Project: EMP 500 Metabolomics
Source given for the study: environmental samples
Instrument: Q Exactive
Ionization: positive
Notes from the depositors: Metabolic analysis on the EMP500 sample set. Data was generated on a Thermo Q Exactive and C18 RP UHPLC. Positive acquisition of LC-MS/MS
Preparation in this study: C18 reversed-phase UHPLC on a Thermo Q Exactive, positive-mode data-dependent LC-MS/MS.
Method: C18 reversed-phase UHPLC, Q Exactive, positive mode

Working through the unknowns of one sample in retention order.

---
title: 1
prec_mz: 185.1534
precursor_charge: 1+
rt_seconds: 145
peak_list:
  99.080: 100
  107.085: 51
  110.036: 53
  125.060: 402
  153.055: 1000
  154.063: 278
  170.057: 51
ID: Ion formula C11H21O2+; adduct and structure open. This scan alone may not settle the call. Some main peaks are unassigned, so the spectrum may be mixed.

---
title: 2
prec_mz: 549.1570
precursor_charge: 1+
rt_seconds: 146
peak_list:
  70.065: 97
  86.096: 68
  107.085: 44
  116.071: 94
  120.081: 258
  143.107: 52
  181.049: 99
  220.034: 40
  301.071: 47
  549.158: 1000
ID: Low-mass fragments fit 143.107 C8H15O2+, 120.081 C8H10N+, 116.071 C5H10NO2+, 107.085 C8H11+, 86.096 C5H12N+, 70.065 C4H8N+. Commonly read as 120.081 (phenylalanine immonium), 86.096 (leucine or isoleucine immonium), 70.065 (proline immonium), though other structures fit.

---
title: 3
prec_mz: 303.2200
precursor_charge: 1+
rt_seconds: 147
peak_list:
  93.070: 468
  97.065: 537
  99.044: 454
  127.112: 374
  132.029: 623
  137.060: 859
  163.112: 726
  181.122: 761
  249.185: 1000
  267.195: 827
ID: Low-mass fragments fit 127.112 C8H15O+, 99.044 C5H7O2+, 97.065 C6H9O+, 93.070 C7H9+.

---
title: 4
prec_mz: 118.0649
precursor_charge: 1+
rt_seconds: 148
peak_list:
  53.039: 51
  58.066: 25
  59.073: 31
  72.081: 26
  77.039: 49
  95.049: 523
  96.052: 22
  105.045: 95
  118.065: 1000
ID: Best ion formula, uncertain: C8H8N+.

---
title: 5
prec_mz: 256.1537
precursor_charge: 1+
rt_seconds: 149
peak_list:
  89.060: 1000  # C4H9O2+
  95.085: 600  # C7H11+
  99.044: 662  # C5H7O2+
  105.033: 769  # C7H5O+
  133.086: 541  # C6H13O3+
  133.101: 619  # C10H13+
  141.091: 723  # C8H13O2+
  149.060: 482
  179.107: 515  # C11H15O2+
  203.106: 612  # C13H15O2+
ID: Ion formula C13H22NO4+; adduct and structure open. This scan alone may not settle the call.

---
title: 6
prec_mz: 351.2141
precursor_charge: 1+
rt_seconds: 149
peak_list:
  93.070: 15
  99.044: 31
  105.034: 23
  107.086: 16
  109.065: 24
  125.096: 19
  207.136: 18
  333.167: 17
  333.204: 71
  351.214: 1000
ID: Neutral losses: H2O to 333.204. Low-mass fragments fit 125.096 C8H13O+, 109.065 C7H9O+, 107.086 C8H11+, 99.044 C5H7O2+, 93.070 C7H9+.

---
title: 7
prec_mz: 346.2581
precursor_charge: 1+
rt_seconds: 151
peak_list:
  59.050: 626  # C3H7O+
  99.044: 1000  # C5H7O2+
  107.085: 896  # C8H11+
  125.096: 979  # C8H13O+
  127.075: 783  # C7H11O2+
  143.107: 618  # C8H15O2+
  153.091: 799  # C9H13O2+
  211.133: 669
  293.174: 675
  293.211: 621  # C18H29O3+
ID: Ion C18H36NO5+, likely [M+NH4]+ of C18H32O5; structure open.

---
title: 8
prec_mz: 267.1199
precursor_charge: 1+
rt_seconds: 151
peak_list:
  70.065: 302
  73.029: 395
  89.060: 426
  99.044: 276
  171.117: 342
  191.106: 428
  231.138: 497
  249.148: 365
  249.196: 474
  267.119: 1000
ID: Low-mass fragments fit 99.044 C5H7O2+, 89.060 C4H9O2+, 73.029 C3H5O2+, 70.065 C4H8N+. Commonly read as 89.060 (polyethylene glycol unit), 70.065 (proline immonium), though other structures fit.

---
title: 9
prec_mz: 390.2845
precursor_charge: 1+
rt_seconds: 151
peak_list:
  59.050: 921  # C3H7O+
  99.044: 1000  # C5H7O2+
  107.085: 695  # C8H11+
  109.065: 540  # C7H9O+
  125.096: 979  # C8H13O+
  143.107: 513  # C8H15O2+
  149.023: 697  # C8H5O3+
  163.112: 634  # C11H15O+
  291.194: 814  # C18H27O3+
  309.205: 980  # C18H29O4+
ID: Best ion formula, uncertain: C20H40NO6+. This scan alone may not settle the call.

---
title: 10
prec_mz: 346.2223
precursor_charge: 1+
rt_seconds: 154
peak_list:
  59.050: 515  # C3H7O+
  60.045: 312
  71.049: 365  # C4H7O+
  107.085: 749  # C8H11+
  123.080: 304  # C8H11O+
  125.096: 1000  # C8H13O+
  143.107: 729  # C8H15O2+
  155.107: 316  # C9H15O2+
  275.200: 316
  293.210: 327
ID: Best ion formula, uncertain: C17H32NO6+.

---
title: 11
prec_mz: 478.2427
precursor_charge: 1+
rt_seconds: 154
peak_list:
  85.028: 787  # C4H5O2+
  97.028: 184  # C5H5O2+
  107.049: 357  # C7H7O+
  127.039: 212  # C6H7O3+
  133.065: 398  # C9H9O+
  145.049: 281  # C6H9O4+
  147.080: 181  # C10H11O+
  187.112: 234  # C13H15O+
  211.075: 233  # C14H11O2+
  281.153: 1000  # C19H21O2+
ID: [M+NH4]+ of C25H32O8; a weak lead is Aceroside I, OCC1OC(Oc2ccc3cc2Oc2ccc(cc2)CCC(O)CCCC3)C(O)C(O)C1O or something close to it.
Candidates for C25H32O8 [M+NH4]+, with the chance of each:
Aceroside I, OCC1OC(Oc2ccc3cc2Oc2ccc(cc2)CCC(O)CCCC3)C(O)C(O)C1O: 20%
Aceroside B1, OCC1OC(Oc2ccc3cc2Oc2ccc(cc2)CCCCC(O)CC3)C(O)C(O)C1O: 10%
OCC1OC(Oc2cc3ccc2Oc2ccc(cc2)CCC(O)CCCC3)C(O)C(O)C1O: 3%
something else: 67%

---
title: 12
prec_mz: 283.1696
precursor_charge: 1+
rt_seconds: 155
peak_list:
  89.060: 157
  99.044: 182  # C5H7O2+
  107.049: 1000  # C7H7O+
  112.076: 136
  163.112: 109  # C11H15O+
  189.127: 108  # C13H17O+
  205.122: 117  # C13H17O2+
  223.133: 153
  247.133: 119
  265.143: 181
ID: Ion formula C19H23O2+; adduct and structure open. This scan alone may not settle the call.

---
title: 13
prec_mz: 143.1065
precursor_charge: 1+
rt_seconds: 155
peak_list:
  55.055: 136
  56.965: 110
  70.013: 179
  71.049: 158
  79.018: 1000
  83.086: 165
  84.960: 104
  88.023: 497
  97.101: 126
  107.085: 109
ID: Ion C8H15O2+, likely [M+H]+ of C8H14O2; structure open. Some main peaks are unassigned, so the spectrum may be mixed.

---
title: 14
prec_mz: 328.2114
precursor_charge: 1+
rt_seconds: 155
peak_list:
  59.050: 334  # C3H7O+
  73.029: 315  # C3H5O2+
  89.060: 1000
  95.086: 248  # C7H11+
  99.044: 406  # C5H7O2+
  107.085: 290  # C8H11+
  123.080: 271  # C8H11O+
  125.096: 283  # C8H13O+
  133.086: 526
  183.102: 276  # C10H15O3+
ID: Best ion formula, uncertain: C17H30NO5+. This scan alone may not settle the call.

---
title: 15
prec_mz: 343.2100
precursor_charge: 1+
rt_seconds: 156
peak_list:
  99.044: 80  # C5H7O2+
  109.065: 126  # C7H9O+
  127.075: 85  # C7H11O2+
  133.028: 112  # C8H5O2+
  137.060: 161  # C8H9O2+
  165.055: 100  # C9H9O3+
  166.062: 152  # C9H10O3+•
  181.049: 1000  # C9H9O4+
  182.053: 71
  325.143: 106
ID: Ion C18H31O6+, likely [M+H]+ of C18H30O6; structure open. This scan alone may not settle the call.

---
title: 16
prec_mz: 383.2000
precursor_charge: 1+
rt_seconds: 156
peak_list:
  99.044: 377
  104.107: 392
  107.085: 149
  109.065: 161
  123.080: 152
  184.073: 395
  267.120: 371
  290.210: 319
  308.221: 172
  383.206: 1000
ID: Low-mass fragments fit 109.065 C7H9O+, 107.085 C8H11+, 104.107 C5H14NO+, 99.044 C5H7O2+. Commonly read as 104.107 (choline), though other structures fit. Tentative formulas, best first: C19H31N2O4S+, score 0.16.

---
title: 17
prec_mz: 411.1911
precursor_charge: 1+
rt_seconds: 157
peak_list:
  99.044: 48  # C5H7O2+
  125.096: 56  # C8H13O+
  145.028: 210  # C9H5O2+
  147.044: 375  # C9H7O2+
  177.055: 1000  # C10H9O3+
  178.058: 41
  218.118: 56  # C13H16NO2+
  235.144: 259  # C13H19N2O2+
  265.154: 212  # C14H21N2O3+
  411.195: 51  # precursor
ID: [M+H]+ of C23H26N2O5; best candidate, uncertain: COc1cc(C=CC(=O)NCCCCNC(=O)C=Cc2ccc(O)cc2)ccc1O.
Candidates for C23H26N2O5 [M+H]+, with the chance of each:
COc1cc(C=CC(=O)NCCCCNC(=O)C=Cc2ccc(O)cc2)ccc1O: 70%
Coumaroyl feruloylputrescine, COc1cc(C=CC(=O)N(CCCCN)C(=O)C=Cc2ccc(O)cc2)ccc1O: 4%
something else: 26%

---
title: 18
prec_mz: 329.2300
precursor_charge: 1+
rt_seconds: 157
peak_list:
  81.070: 814  # C6H9+
  89.060: 965
  95.085: 777  # C7H11+
  99.044: 1000  # C5H7O2+
  107.086: 776  # C8H11+
  123.080: 918  # C8H11O+
  125.096: 785  # C8H13O+
  127.112: 996  # C8H15O+
  155.107: 998  # C9H15O2+
  189.127: 772
ID: Ion C18H33O5+, likely [M+H]+ of C18H32O5; structure open.

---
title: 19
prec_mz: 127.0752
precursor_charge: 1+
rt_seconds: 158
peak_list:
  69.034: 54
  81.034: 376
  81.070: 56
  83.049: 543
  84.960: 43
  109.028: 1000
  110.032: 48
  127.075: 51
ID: Ion formula C7H11O2+; adduct and structure open.

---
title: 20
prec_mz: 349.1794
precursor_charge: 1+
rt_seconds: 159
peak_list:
  85.065: 109  # C5H9O+
  95.085: 96  # C7H11+
  99.044: 135  # C5H7O2+
  107.049: 999  # C7H7O+
  133.065: 168  # C9H9O+
  145.065: 167  # C10H9O+
  147.080: 203  # C10H11O+
  173.060: 1000  # C11H9O2+
  187.112: 130  # C13H15O+
  189.127: 122  # C13H17O+
ID: Best ion formula, uncertain: C23H25O3+.

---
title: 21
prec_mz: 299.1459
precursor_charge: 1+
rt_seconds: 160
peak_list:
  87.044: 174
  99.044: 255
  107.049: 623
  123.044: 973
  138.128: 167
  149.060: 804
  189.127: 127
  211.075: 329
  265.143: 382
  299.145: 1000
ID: Low-mass fragments fit 138.128 C9H16N+, 99.044 C5H7O2+, 87.044 C4H7O2+.

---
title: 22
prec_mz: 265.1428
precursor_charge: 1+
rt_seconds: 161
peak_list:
  85.065: 454  # C5H9O+
  93.070: 714  # C7H9+
  99.044: 686  # C5H7O2+
  123.080: 371  # C8H11O+
  137.096: 417  # C9H13O+
  173.060: 677
  205.086: 429  # C12H13O3+
  205.122: 404  # C13H17O2+
  247.132: 708  # C15H19O3+
  265.142: 1000  # precursor
ID: Ion formula C15H21O4+; adduct and structure open. This scan alone may not settle the call.

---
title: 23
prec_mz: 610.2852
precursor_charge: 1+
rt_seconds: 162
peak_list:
  70.065: 72
  97.028: 70  # C5H5O2+
  107.049: 1000  # C7H7O+
  115.039: 106  # C5H7O3+
  133.049: 76  # C5H9O4+
  211.075: 126  # C14H11O2+
  281.153: 464  # C19H21O2+
  299.163: 153  # C19H23O3+
  305.153: 96  # C21H21O2+
  347.164: 72
ID: [M+NH4]+ of C30H40O12; a weak lead is Aceroside III, OCC1(O)COC(OCC2OC(OC3CCCCc4ccc(O)c(c4)Oc4ccc(cc4)CC3)C(O)C(O)C2O)C1O or something close to it.
Candidates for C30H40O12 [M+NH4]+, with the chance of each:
Aceroside III, OCC1(O)COC(OCC2OC(OC3CCCCc4ccc(O)c(c4)Oc4ccc(cc4)CC3)C(O)C(O)C2O)C1O: 26%
OCC1(O)COC(OCC2OC(OC3CCCCc4ccc(O)c(c4)Oc4cccc(c4)CC3)C(O)C(O)C2O)C1O: 7%
something else: 67%

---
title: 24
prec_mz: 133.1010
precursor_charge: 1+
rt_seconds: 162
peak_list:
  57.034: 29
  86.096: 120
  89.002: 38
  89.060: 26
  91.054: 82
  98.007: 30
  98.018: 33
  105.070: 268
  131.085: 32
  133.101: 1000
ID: Neutral losses: C2H4 to 105.070, C3H6 to 91.054. Low-mass fragments fit 131.085 C10H11+, 105.070 C8H9+, 91.054 C7H7+. Commonly read as 91.054 (benzyl or tropylium), though other structures fit.

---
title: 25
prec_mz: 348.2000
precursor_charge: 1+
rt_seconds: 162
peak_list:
  97.065: 238  # C6H9O+
  97.101: 335  # C7H13+
  107.085: 138  # C8H11+
  125.060: 462  # C7H9O2+
  125.096: 579  # C8H13O+
  143.070: 159  # C7H11O3+
  171.102: 168  # C9H15O3+
  189.112: 744  # C9H17O4+
  295.153: 517  # C16H23O5+
  313.164: 1000  # C16H25O6+
ID: Best ion formula, uncertain: C16H30NO7+.

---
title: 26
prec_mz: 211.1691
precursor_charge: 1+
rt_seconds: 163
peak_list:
  95.085: 254  # C7H11+
  105.033: 591
  107.085: 321  # C8H11+
  109.101: 698  # C8H13+
  119.085: 220
  133.101: 232  # C10H13+
  135.117: 670  # C10H15+
  149.060: 1000
  175.148: 289  # C13H19+
  193.159: 200  # C13H21O+
ID: Ion C13H23O2+, likely [M+H]+ of C13H22O2; structure open.

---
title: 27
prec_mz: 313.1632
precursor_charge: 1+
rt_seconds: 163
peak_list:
  81.070: 322  # C6H9+
  97.065: 613  # C6H9O+
  97.101: 667  # C7H13+
  125.060: 905  # C7H9O2+
  125.096: 1000  # C8H13O+
  169.086: 505  # C9H13O3+
  189.112: 812  # C9H17O4+
  237.091: 864
  295.153: 340  # C16H23O5+
  313.162: 369  # precursor
ID: Best ion formula, uncertain: C16H25O6+. Possibly formed in the source.

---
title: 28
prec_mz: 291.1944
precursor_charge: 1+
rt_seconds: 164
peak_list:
  69.070: 462  # C5H9+
  95.085: 555  # C7H11+
  99.044: 464  # C5H7O2+
  122.027: 527
  135.080: 539  # C9H11O+
  135.117: 515  # C10H15+
  147.117: 446  # C11H15+
  245.117: 675
  274.143: 1000
  291.197: 583  # precursor
ID: Ion C18H27O3+, likely [M+H]+ of C18H26O3; structure open.

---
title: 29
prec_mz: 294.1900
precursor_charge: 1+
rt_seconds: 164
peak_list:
  93.070: 189  # C7H9+
  97.101: 428  # C7H13+
  107.085: 292  # C8H11+
  125.096: 868  # C8H13O+
  135.080: 236  # C9H11O+
  153.091: 230  # C9H13O2+
  189.112: 245  # C9H17O4+
  203.128: 730  # C10H19O4+
  227.128: 287  # C12H19O4+
  259.153: 1000  # C13H23O5+
ID: Likely the lipid MG 10:1;O2 (C13H24O6, [M+NH4]+).

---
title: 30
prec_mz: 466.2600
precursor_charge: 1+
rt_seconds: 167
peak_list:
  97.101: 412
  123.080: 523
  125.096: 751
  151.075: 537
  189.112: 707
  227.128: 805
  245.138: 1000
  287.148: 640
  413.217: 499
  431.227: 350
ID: Low-mass fragments fit 125.096 C8H13O+, 123.080 C8H11O+, 97.101 C7H13+.

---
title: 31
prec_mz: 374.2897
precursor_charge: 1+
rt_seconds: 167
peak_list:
  107.085: 321  # C8H11+
  125.096: 206  # C8H13O+
  127.112: 287  # C8H15O+
  155.107: 270  # C9H15O2+
  175.148: 281  # C13H19+
  193.159: 646  # C13H21O+
  211.169: 1000  # C13H23O2+
  275.200: 218  # C18H27O2+
  293.211: 617  # C18H29O3+
  311.221: 942  # C18H31O4+
ID: Best ion formula, uncertain: C20H40NO5+. This scan alone may not settle the call.

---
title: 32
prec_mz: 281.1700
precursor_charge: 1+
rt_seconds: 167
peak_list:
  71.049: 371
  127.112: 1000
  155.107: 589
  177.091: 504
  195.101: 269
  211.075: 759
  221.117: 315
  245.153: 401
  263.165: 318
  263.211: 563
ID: Low-mass fragments fit 127.112 C8H15O+, 71.049 C4H7O+.

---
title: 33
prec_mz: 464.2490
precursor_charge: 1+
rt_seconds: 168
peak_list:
  97.101: 227  # C7H13+
  125.096: 379  # C8H13O+
  139.075: 1000  # C8H11O2+
  167.070: 701  # C9H11O3+
  189.112: 393  # C9H17O4+
  227.128: 928  # C12H19O4+
  241.107: 234  # C12H17O5+
  245.138: 925  # C12H21O5+
  411.200: 255  # C21H31O8+
  429.211: 389  # C21H33O9+
ID: Best ion formula, uncertain: C21H38NO10+.

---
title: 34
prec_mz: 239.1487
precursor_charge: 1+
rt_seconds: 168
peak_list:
  73.029: 140  # C3H5O2+
  81.070: 69  # C6H9+
  89.060: 1000  # C4H9O2+ (*CCOCCO)
  95.085: 77  # C7H11+
  107.085: 65  # C8H11+
  111.080: 67  # C7H11O+
  119.086: 69  # C9H11+
  133.086: 385  # C6H13O3+ (*CCOCCOCCO)
  133.101: 64
  195.122: 85  # C8H19O5+
ID: [M+H]+ of C10H22O6, probably pentaethylene glycol, OCCOCCOCCOCCOCCO.
Candidates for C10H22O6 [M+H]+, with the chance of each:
pentaethylene glycol, OCCOCCOCCOCCOCCO: 76%
something else: 24%
